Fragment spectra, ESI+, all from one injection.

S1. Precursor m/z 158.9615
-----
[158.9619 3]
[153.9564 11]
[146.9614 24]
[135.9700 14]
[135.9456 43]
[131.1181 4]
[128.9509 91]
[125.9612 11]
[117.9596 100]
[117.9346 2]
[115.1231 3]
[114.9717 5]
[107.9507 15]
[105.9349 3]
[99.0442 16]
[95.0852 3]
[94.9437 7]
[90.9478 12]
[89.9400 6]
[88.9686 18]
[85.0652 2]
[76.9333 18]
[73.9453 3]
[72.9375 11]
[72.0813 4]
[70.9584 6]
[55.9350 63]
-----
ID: Likely inorganic or metal-containing ion. Confidence 0.80. RT = 6.2 min

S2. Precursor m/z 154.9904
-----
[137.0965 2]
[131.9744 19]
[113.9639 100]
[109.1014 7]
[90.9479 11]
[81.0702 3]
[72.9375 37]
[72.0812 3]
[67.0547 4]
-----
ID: Likely inorganic or metal-containing ion. Confidence 0.80. RT = 5.9 min

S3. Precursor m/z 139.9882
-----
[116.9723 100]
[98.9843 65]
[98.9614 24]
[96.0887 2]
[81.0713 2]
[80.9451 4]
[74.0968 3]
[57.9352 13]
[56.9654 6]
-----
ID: Likely inorganic or metal-containing ion. Confidence 0.80. RT = 5.8 min

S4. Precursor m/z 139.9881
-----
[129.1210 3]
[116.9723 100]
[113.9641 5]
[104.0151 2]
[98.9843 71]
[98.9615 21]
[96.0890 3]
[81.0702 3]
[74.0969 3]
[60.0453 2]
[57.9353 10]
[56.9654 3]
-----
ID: Likely inorganic or metal-containing ion. Confidence 0.80. RT = 6.7 min

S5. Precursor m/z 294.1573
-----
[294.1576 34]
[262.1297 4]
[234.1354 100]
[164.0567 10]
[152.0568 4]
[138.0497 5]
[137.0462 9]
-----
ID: Neutral losses: C2H4O2 to 234.1354. Small ions: 164.0567 C6H6N5O+, 137.0462 C5H5N4O+. RT = 6.2 min

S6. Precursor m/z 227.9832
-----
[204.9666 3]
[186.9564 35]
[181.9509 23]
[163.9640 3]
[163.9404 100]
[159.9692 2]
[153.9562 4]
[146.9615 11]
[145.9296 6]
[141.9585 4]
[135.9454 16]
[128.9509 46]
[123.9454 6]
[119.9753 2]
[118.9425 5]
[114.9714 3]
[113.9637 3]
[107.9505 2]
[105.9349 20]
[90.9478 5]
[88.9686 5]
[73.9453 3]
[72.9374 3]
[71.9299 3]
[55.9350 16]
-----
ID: Likely inorganic or metal-containing ion. Confidence 0.80. RT = 6.5 min

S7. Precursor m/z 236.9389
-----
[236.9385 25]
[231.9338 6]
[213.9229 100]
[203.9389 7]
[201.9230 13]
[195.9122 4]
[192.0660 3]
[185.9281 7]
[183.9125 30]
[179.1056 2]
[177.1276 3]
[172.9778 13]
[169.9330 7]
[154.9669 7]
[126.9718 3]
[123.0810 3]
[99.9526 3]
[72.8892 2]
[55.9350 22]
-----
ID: Likely inorganic or metal-containing ion. Confidence 0.80. RT = 6.4 min

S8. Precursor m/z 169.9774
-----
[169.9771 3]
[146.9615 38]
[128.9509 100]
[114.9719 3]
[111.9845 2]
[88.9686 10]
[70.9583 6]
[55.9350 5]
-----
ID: Likely inorganic or metal-containing ion. Confidence 0.80. RT = 6.2 min

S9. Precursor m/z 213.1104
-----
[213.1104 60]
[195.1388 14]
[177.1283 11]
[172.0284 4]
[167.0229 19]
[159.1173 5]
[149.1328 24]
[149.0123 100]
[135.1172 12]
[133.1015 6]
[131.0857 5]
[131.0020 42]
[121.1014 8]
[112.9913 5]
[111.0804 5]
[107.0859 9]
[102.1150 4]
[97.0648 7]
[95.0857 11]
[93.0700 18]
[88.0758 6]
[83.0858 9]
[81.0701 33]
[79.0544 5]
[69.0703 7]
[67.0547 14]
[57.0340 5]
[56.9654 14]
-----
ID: Best ion formula, uncertain: C9H18NaO4+. Another ion of the same compound would help confirm this. Much of the strong signal is not assigned to this ion. RT = 5.8 min

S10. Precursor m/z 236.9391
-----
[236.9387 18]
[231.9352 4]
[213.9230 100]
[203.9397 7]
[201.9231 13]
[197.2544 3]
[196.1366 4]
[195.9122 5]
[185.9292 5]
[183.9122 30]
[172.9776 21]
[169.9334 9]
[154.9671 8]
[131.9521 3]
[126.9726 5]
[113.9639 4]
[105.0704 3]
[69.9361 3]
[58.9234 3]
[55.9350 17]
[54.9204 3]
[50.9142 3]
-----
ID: Likely inorganic or metal-containing ion. Confidence 0.80. RT = 5.8 min

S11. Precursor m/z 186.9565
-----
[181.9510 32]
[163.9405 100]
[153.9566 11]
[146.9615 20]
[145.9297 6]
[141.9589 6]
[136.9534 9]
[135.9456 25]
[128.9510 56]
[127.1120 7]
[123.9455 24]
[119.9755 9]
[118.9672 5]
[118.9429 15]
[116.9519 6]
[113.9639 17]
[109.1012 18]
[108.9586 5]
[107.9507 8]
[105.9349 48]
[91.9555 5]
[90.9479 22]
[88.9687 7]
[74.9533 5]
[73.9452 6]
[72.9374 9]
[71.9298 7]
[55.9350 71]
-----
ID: Likely inorganic or metal-containing ion. Confidence 0.80. RT = 6.0 min

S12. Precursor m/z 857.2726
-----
[629.6625 3]
[353.1022 8] "C20H17O6+"
[335.0921 5] "C20H15O5+"
[325.1124 5]
[293.0815 4] "C18H13O4+"
[249.0774 5]
[233.0819 11] "C13H13O4+"
[215.0706 5] "C13H11O3+"
[203.0704 21] "C12H11O3+"
[187.0755 4] "C12H11O2+"
[185.0600 19] "C12H9O2+"
[173.0600 19] "C11H9O2+"
[163.0604 23] "C6H11O5+"
[151.0396 7] "C8H7O3+"
[149.0237 3]
[145.0498 85] "C6H9O4+"
[135.0442 56] "C8H7O2+"
[127.0392 43] "C6H7O3+"
[109.0286 9] "C6H5O2+"
[99.0439 4]
[97.0286 31] "C5H5O2+"
[91.0390 9] "C3H7O3+"
[87.0443 3]
[85.0287 100] "C4H5O2+"
[81.0337 5] "C5H5O+"
[69.0338 8] "C4H5O+"
[61.0290 6] "C2H5O2+"
[57.0340 4]
-----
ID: Tentatively OCC1OC(OCC2OC(Oc3cc4c(cc3C3OCC5C(c6ccc7c(c6)OCO7)OCC35)OCO4)C(OC3OC(CO)C(O)C(O)C3O)C(O)C2O)C(O)C(O)C1O or a related isomer (C38H48O22, [M+H]+). Confidence 0.52. RT = 6.1 min.
Structure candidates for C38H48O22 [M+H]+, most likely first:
- OCC1OC(OCC2OC(Oc3cc4c(cc3C3OCC5C(c6ccc7c(c6)OCO7)OCC35)OCO4)C(OC3OC(CO)C(O)C(O)C3O)C(O)C2O)C(O)C(O)C1O (0.28)
- OCC1OC(OCC2OC(Oc3cc4c(cc3C3OCC5C(c6ccc7c(c6)OCO7)OCC35)OCO4)C(O)C(OC3OC(CO)C(O)C(O)C3O)C2O)C(O)C(O)C1O (0.12)
- OCC1OC(OCC2OC(OCC3OC(Oc4cc5c(cc4C4OCC6C(c7ccc8c(c7)OCO8)OCC46)OCO5)C(O)C(O)C3O)C(O)C(O)C2O)C(O)C(O)C1O (0.07)
- something else (0.53)

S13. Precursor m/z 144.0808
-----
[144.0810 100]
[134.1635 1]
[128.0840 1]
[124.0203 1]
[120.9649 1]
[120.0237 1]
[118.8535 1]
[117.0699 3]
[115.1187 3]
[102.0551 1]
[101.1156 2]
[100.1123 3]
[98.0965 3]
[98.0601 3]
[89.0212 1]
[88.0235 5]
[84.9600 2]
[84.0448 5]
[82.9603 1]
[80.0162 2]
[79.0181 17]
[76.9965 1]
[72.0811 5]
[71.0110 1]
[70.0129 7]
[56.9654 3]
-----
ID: Best ion formula, uncertain: C10H10N+. Possibly formed in the source. RT = 5.9 min

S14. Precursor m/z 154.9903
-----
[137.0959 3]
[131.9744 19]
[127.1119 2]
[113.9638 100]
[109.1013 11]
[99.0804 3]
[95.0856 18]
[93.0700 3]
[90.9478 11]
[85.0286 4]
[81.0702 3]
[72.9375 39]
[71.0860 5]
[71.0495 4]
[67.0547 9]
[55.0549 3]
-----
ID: Likely inorganic or metal-containing ion. Confidence 0.80. RT = 6.7 min

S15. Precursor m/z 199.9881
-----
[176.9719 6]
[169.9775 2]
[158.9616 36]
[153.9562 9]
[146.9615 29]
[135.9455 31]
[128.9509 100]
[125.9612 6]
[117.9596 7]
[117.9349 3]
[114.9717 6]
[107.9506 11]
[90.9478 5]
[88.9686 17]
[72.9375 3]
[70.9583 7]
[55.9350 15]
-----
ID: Likely inorganic or metal-containing ion. Confidence 0.80. RT = 6.2 min

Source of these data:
Instrument: Q Exactive
Sample: extract: methanol-water 1:1; material: Burger; method: reverse phase C18, positive ESI, Q Exactive
Data set: Burger ingredients common human diet
